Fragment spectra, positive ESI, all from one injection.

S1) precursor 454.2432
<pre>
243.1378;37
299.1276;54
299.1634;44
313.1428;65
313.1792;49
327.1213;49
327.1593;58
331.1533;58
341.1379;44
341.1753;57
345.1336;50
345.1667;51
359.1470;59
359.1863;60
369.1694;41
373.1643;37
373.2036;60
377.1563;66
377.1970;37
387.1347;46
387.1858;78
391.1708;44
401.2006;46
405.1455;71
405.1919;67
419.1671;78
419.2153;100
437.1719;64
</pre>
Likely formula C23H32O8 ([M+NH4]+, ion C23H36NO8+). Eluted at 7.6 min.

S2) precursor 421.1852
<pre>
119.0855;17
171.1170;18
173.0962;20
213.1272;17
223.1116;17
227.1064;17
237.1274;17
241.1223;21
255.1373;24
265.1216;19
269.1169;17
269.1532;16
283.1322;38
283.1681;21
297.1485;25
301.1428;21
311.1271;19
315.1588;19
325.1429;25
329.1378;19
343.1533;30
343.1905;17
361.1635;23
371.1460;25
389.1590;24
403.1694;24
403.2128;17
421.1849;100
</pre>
Likely formula C22H28O8 ([M+H]+, ion C22H29O8+). Eluted at 7.7 min.
Peaks:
m/z 421.1849 C22H29O8+ precursor
m/z 389.1590 C21H25O7+
m/z 361.1635 C20H25O6+
m/z 343.1905 C21H27O4+
m/z 343.1533 C20H23O5+
m/z 329.1378 C19H21O5+
m/z 325.1429 C20H21O4+
m/z 315.1588 C19H23O4+
m/z 311.1271 C19H19O4+
m/z 301.1428 C18H21O4+
m/z 297.1485 C19H21O3+
m/z 283.1681 C19H23O2+
m/z 283.1322 C18H19O3+
m/z 269.1532 C18H21O2+
m/z 269.1169 C17H17O3+
m/z 255.1373 C17H19O2+
m/z 241.1223 C16H17O2+
m/z 237.1274 C17H17O+
m/z 227.1064 C15H15O2+
m/z 223.1116 C16H15O+
m/z 213.1272 C15H17O+
m/z 173.0962 C12H13O+
m/z 171.1170 C13H15+
m/z 119.0855 C9H11+

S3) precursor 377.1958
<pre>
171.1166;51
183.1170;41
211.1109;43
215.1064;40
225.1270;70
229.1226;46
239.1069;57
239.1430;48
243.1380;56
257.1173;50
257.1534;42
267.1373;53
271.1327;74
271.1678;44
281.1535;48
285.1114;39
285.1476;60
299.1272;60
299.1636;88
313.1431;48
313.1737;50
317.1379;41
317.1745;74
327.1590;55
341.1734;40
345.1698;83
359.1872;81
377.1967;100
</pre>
Likely formula C21H28O6 ([M+H]+, ion C21H29O6+). Eluted at 7.7 min.
Peaks:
m/z 377.1967 C21H29O6+ precursor
m/z 345.1698 C20H25O5+
m/z 341.1734 C21H25O4+
m/z 327.1590 C20H23O4+
m/z 317.1745 C19H25O4+
m/z 317.1379 C18H21O5+
m/z 313.1431 C19H21O4+
m/z 299.1636 C19H23O3+
m/z 299.1272 C18H19O4+
m/z 285.1476 C18H21O3+
m/z 281.1535 C19H21O2+
m/z 271.1678 C18H23O2+
m/z 271.1327 C17H19O3+
m/z 267.1373 C18H19O2+
m/z 257.1534 C17H21O2+
m/z 257.1173 C16H17O3+
m/z 243.1380 C16H19O2+
m/z 239.1430 C17H19O+
m/z 229.1226 C15H17O2+
m/z 225.1270 C16H17O+
m/z 215.1064 C14H15O2+
m/z 211.1109 C15H15O+
m/z 183.1170 C14H15+
m/z 171.1166 C13H15+

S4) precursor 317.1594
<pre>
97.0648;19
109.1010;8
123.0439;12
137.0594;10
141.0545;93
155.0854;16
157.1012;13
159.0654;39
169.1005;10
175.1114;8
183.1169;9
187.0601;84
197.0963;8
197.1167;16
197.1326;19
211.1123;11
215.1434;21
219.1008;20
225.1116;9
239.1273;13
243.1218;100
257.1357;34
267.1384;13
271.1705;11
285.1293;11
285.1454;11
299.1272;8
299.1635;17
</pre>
Tentative composition C15H25O7+. Eluted at 7.7 min.
Peaks:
m/z 243.1218 C12H19O5+
m/z 239.1273 C13H19O4+
m/z 225.1116 C12H17O4+
m/z 219.1008 C13H15O3+
m/z 197.1167 C11H17O3+
m/z 197.0963 C14H13O+
m/z 187.0601 C8H11O5+
m/z 183.1169 C14H15+
m/z 175.1114 C12H15O+
m/z 169.1005 C13H13+
m/z 159.0654 C7H11O4+
m/z 157.1012 C12H13+
m/z 155.0854 C12H11+
m/z 141.0545 C7H9O3+
m/z 137.0594 C8H9O2+
m/z 123.0439 C7H7O2+
m/z 109.1010 C8H13+
m/z 97.0648 C6H9O+

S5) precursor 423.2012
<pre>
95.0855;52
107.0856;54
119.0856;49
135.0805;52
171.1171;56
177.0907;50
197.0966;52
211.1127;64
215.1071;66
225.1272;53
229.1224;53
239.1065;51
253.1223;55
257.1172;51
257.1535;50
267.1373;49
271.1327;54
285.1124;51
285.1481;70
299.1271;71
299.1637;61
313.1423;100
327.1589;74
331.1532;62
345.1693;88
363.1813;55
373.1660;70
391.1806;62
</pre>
Likely formula C22H30O8 ([M+H]+, ion C22H31O8+). Eluted at 7.8 min.
Peaks:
m/z 373.1660 C21H25O6+
m/z 363.1813 C20H27O6+
m/z 345.1693 C20H25O5+
m/z 331.1532 C19H23O5+
m/z 327.1589 C20H23O4+
m/z 313.1423 C19H21O4+
m/z 299.1637 C19H23O3+
m/z 285.1481 C18H21O3+
m/z 271.1327 C17H19O3+
m/z 257.1535 C17H21O2+
m/z 257.1172 C16H17O3+
m/z 229.1224 C15H17O2+
m/z 225.1272 C16H17O+
m/z 215.1071 C14H15O2+
m/z 197.0966 C14H13O+
m/z 177.0907 C11H13O2+
m/z 171.1171 C13H15+
m/z 135.0805 C9H11O+
m/z 119.0856 C9H11+
m/z 107.0856 C8H11+
m/z 95.0855 C7H11+

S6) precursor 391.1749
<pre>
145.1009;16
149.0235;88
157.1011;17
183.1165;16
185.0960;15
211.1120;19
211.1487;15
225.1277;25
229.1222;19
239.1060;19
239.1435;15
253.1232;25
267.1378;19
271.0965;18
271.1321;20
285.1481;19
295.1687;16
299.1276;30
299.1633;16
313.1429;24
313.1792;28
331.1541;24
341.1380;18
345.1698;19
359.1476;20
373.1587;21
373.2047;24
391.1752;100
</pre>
Likely formula C21H26O7 ([M+H]+, ion C21H27O7+). Eluted at 7.8 min.
Peaks:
m/z 391.1752 C21H27O7+ precursor
m/z 359.1476 C20H23O6+
m/z 345.1698 C20H25O5+
m/z 341.1380 C20H21O5+
m/z 331.1541 C19H23O5+
m/z 313.1792 C20H25O3+
m/z 313.1429 C19H21O4+
m/z 299.1633 C19H23O3+
m/z 299.1276 C18H19O4+
m/z 295.1687 C20H23O2+
m/z 285.1481 C18H21O3+
m/z 271.1321 C17H19O3+
m/z 271.0965 C16H15O4+
m/z 267.1378 C18H19O2+
m/z 253.1232 C17H17O2+
m/z 239.1435 C17H19O+
m/z 239.1060 C16H15O2+
m/z 229.1222 C15H17O2+
m/z 225.1277 C16H17O+
m/z 211.1487 C16H19+
m/z 211.1120 C15H15O+
m/z 185.0960 C13H13O+
m/z 183.1165 C14H15+
m/z 157.1011 C12H13+
m/z 149.0235 C8H5O3+
m/z 145.1009 C11H13+

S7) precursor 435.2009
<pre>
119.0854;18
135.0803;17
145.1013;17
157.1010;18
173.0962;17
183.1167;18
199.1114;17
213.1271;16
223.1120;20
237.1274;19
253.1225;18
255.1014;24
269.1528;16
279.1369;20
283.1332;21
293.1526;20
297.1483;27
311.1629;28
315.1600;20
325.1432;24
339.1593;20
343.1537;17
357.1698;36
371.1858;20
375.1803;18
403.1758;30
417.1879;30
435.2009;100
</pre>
Tentative composition C23H31O8+. Eluted at 7.8 min.
Peaks:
m/z 435.2009 C23H31O8+ precursor
m/z 403.1758 C22H27O7+
m/z 375.1803 C21H27O6+
m/z 371.1858 C22H27O5+
m/z 357.1698 C21H25O5+
m/z 343.1537 C20H23O5+
m/z 339.1593 C21H23O4+
m/z 325.1432 C20H21O4+
m/z 315.1600 C19H23O4+
m/z 311.1629 C20H23O3+
m/z 297.1483 C19H21O3+
m/z 293.1526 C20H21O2+
m/z 283.1332 C18H19O3+
m/z 269.1528 C18H21O2+
m/z 255.1014 C16H15O3+
m/z 253.1225 C17H17O2+
m/z 237.1274 C17H17O+
m/z 223.1120 C16H15O+
m/z 213.1271 C15H17O+
m/z 199.1114 C14H15O+
m/z 183.1167 C14H15+
m/z 173.0962 C12H13O+
m/z 157.1010 C12H13+
m/z 145.1013 C11H13+
m/z 135.0803 C9H11O+
m/z 119.0854 C9H11+

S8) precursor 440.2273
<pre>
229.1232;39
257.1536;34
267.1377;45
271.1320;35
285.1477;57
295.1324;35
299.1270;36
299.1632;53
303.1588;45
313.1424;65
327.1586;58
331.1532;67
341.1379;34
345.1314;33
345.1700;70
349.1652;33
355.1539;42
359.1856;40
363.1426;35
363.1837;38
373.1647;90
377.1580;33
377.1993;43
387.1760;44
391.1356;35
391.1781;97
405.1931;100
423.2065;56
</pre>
Likely formula C22H30O8 ([M+NH4]+, ion C22H34NO8+). Eluted at 8.0 min.
Peaks:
m/z 377.1580 C20H25O7+
m/z 373.1647 C21H25O6+
m/z 363.1426 C19H23O7+
m/z 359.1856 C21H27O5+
m/z 355.1539 C21H23O5+
m/z 349.1652 C19H25O6+
m/z 345.1700 C20H25O5+
m/z 345.1314 C19H21O6+
m/z 341.1379 C20H21O5+
m/z 331.1532 C19H23O5+
m/z 327.1586 C20H23O4+
m/z 313.1424 C19H21O4+
m/z 303.1588 C18H23O4+
m/z 299.1632 C19H23O3+
m/z 295.1324 C19H19O3+
m/z 257.1536 C17H21O2+
m/z 229.1232 C15H17O2+

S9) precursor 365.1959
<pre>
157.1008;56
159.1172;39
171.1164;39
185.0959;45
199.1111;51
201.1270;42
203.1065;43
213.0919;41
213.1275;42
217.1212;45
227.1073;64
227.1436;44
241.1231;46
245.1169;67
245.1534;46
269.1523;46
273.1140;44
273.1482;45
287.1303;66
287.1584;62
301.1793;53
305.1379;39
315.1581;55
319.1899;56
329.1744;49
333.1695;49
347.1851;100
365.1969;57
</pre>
Likely formula C20H28O6 ([M+H]+, ion C20H29O6+). Eluted at 8.1 min.
Peaks:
m/z 365.1969 C20H29O6+ precursor
m/z 347.1851 C20H27O5+
m/z 333.1695 C19H25O5+
m/z 329.1744 C20H25O4+
m/z 319.1899 C19H27O4+
m/z 315.1581 C19H23O4+
m/z 305.1379 C17H21O5+
m/z 301.1793 C19H25O3+
m/z 273.1482 C17H21O3+
m/z 269.1523 C18H21O2+
m/z 245.1534 C16H21O2+
m/z 245.1169 C15H17O3+
m/z 227.1436 C16H19O+
m/z 217.1212 C14H17O2+
m/z 213.1275 C15H17O+
m/z 203.1065 C13H15O2+
m/z 201.1270 C14H17O+
m/z 199.1111 C14H15O+
m/z 185.0959 C13H13O+
m/z 171.1164 C13H15+
m/z 159.1172 C12H15+
m/z 157.1008 C12H13+

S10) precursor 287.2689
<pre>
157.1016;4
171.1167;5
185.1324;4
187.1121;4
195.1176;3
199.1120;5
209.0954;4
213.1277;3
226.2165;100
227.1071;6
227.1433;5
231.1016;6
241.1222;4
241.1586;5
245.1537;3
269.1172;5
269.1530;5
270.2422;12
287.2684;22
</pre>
Likely formula C16H34N2O2 ([M+H]+, ion C16H35N2O2+). This scan alone may not settle the call. Eluted at 8.3 min.
Peaks:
m/z 287.2684 C16H35N2O2+ precursor
m/z 270.2422 C16H32NO2+
m/z 226.2165 C14H28NO+
Ranked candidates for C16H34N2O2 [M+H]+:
N-[2-(2-hydroxyethylamino)ethyl]dodecanamide, CCCCCCCCCCCC(=O)NCCNCCO (21%)
other (79%)

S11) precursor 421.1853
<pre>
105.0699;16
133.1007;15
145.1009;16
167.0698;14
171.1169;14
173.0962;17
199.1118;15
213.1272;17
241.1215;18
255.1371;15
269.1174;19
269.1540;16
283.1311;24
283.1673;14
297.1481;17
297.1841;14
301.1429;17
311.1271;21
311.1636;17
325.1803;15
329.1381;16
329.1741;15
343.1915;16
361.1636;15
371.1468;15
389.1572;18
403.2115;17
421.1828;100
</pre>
Likely formula C22H28O8 ([M+H]+, ion C22H29O8+). Eluted at 8.4 min.
Peaks:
m/z 421.1828 C22H29O8+ precursor
m/z 389.1572 C21H25O7+
m/z 371.1468 C21H23O6+
m/z 361.1636 C20H25O6+
m/z 343.1915 C21H27O4+
m/z 329.1741 C20H25O4+
m/z 329.1381 C19H21O5+
m/z 325.1803 C21H25O3+
m/z 311.1636 C20H23O3+
m/z 311.1271 C19H19O4+
m/z 301.1429 C18H21O4+
m/z 297.1841 C20H25O2+
m/z 297.1481 C19H21O3+
m/z 283.1311 C18H19O3+
m/z 269.1540 C18H21O2+
m/z 269.1174 C17H17O3+
m/z 255.1371 C17H19O2+
m/z 241.1215 C16H17O2+
m/z 213.1272 C15H17O+
m/z 199.1118 C14H15O+
m/z 173.0962 C12H13O+
m/z 171.1169 C13H15+
m/z 167.0698 C9H11O3+
m/z 145.1009 C11H13+
m/z 133.1007 C10H13+
m/z 105.0699 C8H9+

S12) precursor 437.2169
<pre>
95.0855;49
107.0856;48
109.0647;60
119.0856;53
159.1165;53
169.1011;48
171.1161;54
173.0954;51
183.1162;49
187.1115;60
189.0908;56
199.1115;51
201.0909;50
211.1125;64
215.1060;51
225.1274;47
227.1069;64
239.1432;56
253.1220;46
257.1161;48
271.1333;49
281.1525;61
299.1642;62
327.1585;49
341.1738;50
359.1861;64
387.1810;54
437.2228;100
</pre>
Tentative composition C23H33O8+. Eluted at 8.5 min.
Peaks:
m/z 387.1810 C22H27O6+
m/z 359.1861 C21H27O5+
m/z 341.1738 C21H25O4+
m/z 327.1585 C20H23O4+
m/z 299.1642 C19H23O3+
m/z 271.1333 C17H19O3+
m/z 257.1161 C16H17O3+
m/z 239.1432 C17H19O+
m/z 227.1069 C15H15O2+
m/z 225.1274 C16H17O+
m/z 215.1060 C14H15O2+
m/z 211.1125 C15H15O+
m/z 201.0909 C13H13O2+
m/z 199.1115 C14H15O+
m/z 189.0908 C12H13O2+
m/z 187.1115 C13H15O+
m/z 183.1162 C14H15+
m/z 173.0954 C12H13O+
m/z 171.1161 C13H15+
m/z 169.1011 C13H13+
m/z 159.1165 C12H15+
m/z 119.0856 C9H11+
m/z 109.0647 C7H9O+
m/z 107.0856 C8H11+
m/z 95.0855 C7H11+

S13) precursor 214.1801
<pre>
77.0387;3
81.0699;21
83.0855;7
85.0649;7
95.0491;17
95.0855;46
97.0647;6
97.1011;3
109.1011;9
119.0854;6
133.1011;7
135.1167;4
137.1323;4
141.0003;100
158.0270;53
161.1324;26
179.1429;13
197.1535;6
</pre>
Ion formula C12H24NO2+; adduct and structure open. Much of the strong signal is not assigned to this ion. Eluted at 8.6 min.

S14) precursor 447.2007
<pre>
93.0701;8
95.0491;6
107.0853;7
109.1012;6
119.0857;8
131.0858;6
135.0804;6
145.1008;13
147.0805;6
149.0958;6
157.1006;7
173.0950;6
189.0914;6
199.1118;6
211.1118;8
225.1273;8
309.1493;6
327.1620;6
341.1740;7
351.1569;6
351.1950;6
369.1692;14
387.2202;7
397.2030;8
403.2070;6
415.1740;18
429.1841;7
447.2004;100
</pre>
Tentative composition C24H31O8+. Eluted at 8.7 min.
Peaks:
m/z 447.2004 C24H31O8+ precursor
m/z 415.1740 C23H27O7+
m/z 369.1692 C22H25O5+
m/z 351.1950 C23H27O3+
m/z 341.1740 C21H25O4+
m/z 309.1493 C20H21O3+
m/z 225.1273 C16H17O+
m/z 211.1118 C15H15O+
m/z 199.1118 C14H15O+
m/z 189.0914 C12H13O2+
m/z 173.0950 C12H13O+
m/z 157.1006 C12H13+
m/z 149.0958 C10H13O+
m/z 147.0805 C10H11O+
m/z 145.1008 C11H13+
m/z 135.0804 C9H11O+
m/z 131.0858 C10H11+
m/z 119.0857 C9H11+
m/z 109.1012 C8H13+
m/z 107.0853 C8H11+
m/z 95.0491 C6H7O+
m/z 93.0701 C7H9+

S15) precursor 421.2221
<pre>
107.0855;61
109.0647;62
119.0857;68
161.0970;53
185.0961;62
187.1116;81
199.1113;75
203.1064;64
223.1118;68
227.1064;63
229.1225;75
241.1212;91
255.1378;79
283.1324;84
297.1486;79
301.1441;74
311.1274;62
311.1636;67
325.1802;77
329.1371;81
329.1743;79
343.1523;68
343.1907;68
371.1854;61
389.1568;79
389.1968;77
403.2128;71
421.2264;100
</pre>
Tentative composition C23H33O7+. Eluted at 8.7 min.
Peaks:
m/z 421.2264 C23H33O7+ precursor
m/z 403.2128 C23H31O6+
m/z 389.1968 C22H29O6+
m/z 371.1854 C22H27O5+
m/z 343.1907 C21H27O4+
m/z 343.1523 C20H23O5+
m/z 329.1743 C20H25O4+
m/z 325.1802 C21H25O3+
m/z 311.1636 C20H23O3+
m/z 301.1441 C18H21O4+
m/z 255.1378 C17H19O2+
m/z 241.1212 C16H17O2+
m/z 229.1225 C15H17O2+
m/z 227.1064 C15H15O2+
m/z 223.1118 C16H15O+
m/z 203.1064 C13H15O2+
m/z 199.1113 C14H15O+
m/z 187.1116 C13H15O+
m/z 185.0961 C13H13O+
m/z 161.0970 C11H13O+
m/z 119.0857 C9H11+
m/z 109.0647 C7H9O+
m/z 107.0855 C8H11+

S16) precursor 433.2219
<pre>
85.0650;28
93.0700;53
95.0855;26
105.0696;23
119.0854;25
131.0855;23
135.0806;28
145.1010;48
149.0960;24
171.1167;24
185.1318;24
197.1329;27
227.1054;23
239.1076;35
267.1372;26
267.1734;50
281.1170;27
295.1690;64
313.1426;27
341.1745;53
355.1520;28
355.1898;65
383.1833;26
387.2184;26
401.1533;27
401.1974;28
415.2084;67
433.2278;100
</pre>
Ion formula C24H33O7+; adduct and structure open. Eluted at 8.7 min.
Peaks:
m/z 401.1974 C23H29O6+
m/z 387.2184 C23H31O5+
m/z 383.1833 C23H27O5+
m/z 355.1898 C22H27O4+
m/z 355.1520 C21H23O5+
m/z 341.1745 C21H25O4+
m/z 313.1426 C19H21O4+
m/z 295.1690 C20H23O2+
m/z 267.1734 C19H23O+
m/z 267.1372 C18H19O2+
m/z 239.1076 C16H15O2+
m/z 227.1054 C15H15O2+
m/z 197.1329 C15H17+
m/z 185.1318 C14H17+
m/z 171.1167 C13H15+
m/z 149.0960 C10H13O+
m/z 145.1010 C11H13+
m/z 135.0806 C9H11O+
m/z 131.0855 C10H11+
m/z 119.0854 C9H11+
m/z 105.0696 C8H9+
m/z 95.0855 C7H11+
m/z 93.0700 C7H9+
m/z 85.0650 C5H9O+
Ranked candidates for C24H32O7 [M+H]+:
Chrolactomycin, C=C1C(=O)C2(OC)C(=O)OC34CC(C)C(C(=O)O)=CC3CCCC(C)CC(C)C1OC24 (19%)
Eplerenone hydroxy acid, COC(=O)C1CC2=CC(=O)CCC2(C)C23OC2CC2(C)C(CCC2(O)CCC(=O)O)C13 (8%)
other (73%)

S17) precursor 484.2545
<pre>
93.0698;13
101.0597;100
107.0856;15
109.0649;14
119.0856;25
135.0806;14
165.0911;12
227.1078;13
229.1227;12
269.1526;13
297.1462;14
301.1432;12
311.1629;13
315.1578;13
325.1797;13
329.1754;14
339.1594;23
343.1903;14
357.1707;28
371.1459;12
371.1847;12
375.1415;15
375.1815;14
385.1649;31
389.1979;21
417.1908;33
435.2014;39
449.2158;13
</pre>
Tentative composition C24H38NO9+. This scan alone may not settle the call. Eluted at 8.8 min.
Peaks:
m/z 449.2158 C24H33O8+
m/z 435.2014 C23H31O8+
m/z 417.1908 C23H29O7+
m/z 385.1649 C22H25O6+
m/z 375.1815 C21H27O6+
m/z 371.1847 C22H27O5+
m/z 357.1707 C21H25O5+
m/z 343.1903 C21H27O4+
m/z 339.1594 C21H23O4+
m/z 325.1797 C21H25O3+
m/z 229.1227 C15H17O2+
m/z 165.0911 C10H13O2+
m/z 135.0806 C9H11O+
m/z 119.0856 C9H11+
m/z 109.0649 C7H9O+
m/z 107.0856 C8H11+
m/z 101.0597 C5H9O2+
m/z 93.0698 C7H9+

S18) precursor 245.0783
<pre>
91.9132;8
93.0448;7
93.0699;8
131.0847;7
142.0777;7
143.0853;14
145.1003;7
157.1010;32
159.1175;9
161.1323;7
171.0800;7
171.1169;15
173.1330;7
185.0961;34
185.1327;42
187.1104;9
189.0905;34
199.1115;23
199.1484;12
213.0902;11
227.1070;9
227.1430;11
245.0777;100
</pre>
Tentative composition C12H14NaO4+. Eluted at 9.0 min.

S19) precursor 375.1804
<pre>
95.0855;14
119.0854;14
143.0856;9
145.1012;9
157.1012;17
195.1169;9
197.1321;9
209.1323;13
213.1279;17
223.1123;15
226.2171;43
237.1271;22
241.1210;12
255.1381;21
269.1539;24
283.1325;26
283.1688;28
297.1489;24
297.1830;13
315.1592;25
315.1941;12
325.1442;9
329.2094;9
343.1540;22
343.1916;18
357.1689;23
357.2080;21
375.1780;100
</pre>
Ion formula C21H27O6+; adduct and structure open. Eluted at 9.0 min.
Peaks:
m/z 375.1780 C21H27O6+ precursor
m/z 357.1689 C21H25O5+
m/z 343.1540 C20H23O5+
m/z 325.1442 C20H21O4+
m/z 315.1592 C19H23O4+
m/z 297.1830 C20H25O2+
m/z 297.1489 C19H21O3+
m/z 283.1688 C19H23O2+
m/z 283.1325 C18H19O3+
m/z 269.1539 C18H21O2+
m/z 255.1381 C17H19O2+
m/z 241.1210 C16H17O2+
m/z 237.1271 C17H17O+
m/z 223.1123 C16H15O+
m/z 213.1279 C15H17O+
m/z 209.1323 C16H17+
m/z 197.1321 C15H17+
m/z 195.1169 C15H15+
m/z 157.1012 C12H13+
m/z 145.1012 C11H13+
m/z 143.0856 C11H11+
m/z 119.0854 C9H11+
m/z 95.0855 C7H11+

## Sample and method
Source given for the study: environmental samples
Mass spectrometer: Q Exactive
Run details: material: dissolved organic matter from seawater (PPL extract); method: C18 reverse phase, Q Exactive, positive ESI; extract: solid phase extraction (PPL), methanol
Project: Lab ETNP 2017 and 2018
Tags: DOM, marine metabolomes
